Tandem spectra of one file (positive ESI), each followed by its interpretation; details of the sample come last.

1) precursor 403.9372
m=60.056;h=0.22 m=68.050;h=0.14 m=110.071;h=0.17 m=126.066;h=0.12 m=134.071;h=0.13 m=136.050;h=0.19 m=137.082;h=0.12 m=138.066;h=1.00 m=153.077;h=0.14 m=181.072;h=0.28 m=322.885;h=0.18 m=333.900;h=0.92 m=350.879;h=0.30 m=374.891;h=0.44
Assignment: Small ions: 153.077 C6H9N4O+, 138.066 C6H8N3O+, 137.082 C6H9N4+, 134.071 C7H8N3+, 126.066 C5H8N3O+, 110.071 C5H8N3+, 68.050 C4H6N+. Possible markers: 110.071 (histidine immonium). Retention 133 s.

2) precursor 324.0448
m=132.068;h=0.08 m=153.113;h=0.40 [C7H13N4+] m=201.077;h=0.12 [C10H9N4O+] m=202.084;h=1.00 [C10H10N4O+•] m=228.064;h=0.12 m=236.966;h=0.07 [C9H6BrN2O+] m=242.976;h=0.10 m=245.090;h=0.48 m=264.960;h=0.29 m=270.971;h=0.21 m=281.003;h=0.11 [C10H10BrN4O+] m=294.982;h=0.28 m=306.982;h=0.23 m=324.043;h=0.07 [C12H15BrN5O+ precursor]
Assignment: Best ion formula, uncertain: C12H15BrN5O+. Another ion of the same compound would help confirm this. Retention 134 s.

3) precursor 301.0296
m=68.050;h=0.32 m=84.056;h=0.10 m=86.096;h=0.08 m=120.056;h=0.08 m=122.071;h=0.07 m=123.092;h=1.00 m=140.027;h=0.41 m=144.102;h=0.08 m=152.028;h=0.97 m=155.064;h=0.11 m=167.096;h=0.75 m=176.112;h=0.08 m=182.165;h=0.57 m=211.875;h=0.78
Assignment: Small ions: 86.096 C5H12N+, 84.056 C3H6N3+, 68.050 C4H6N+. Retention 135 s.

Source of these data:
Source given for the study: environmental samples
MS platform: Q Exactive
Preparation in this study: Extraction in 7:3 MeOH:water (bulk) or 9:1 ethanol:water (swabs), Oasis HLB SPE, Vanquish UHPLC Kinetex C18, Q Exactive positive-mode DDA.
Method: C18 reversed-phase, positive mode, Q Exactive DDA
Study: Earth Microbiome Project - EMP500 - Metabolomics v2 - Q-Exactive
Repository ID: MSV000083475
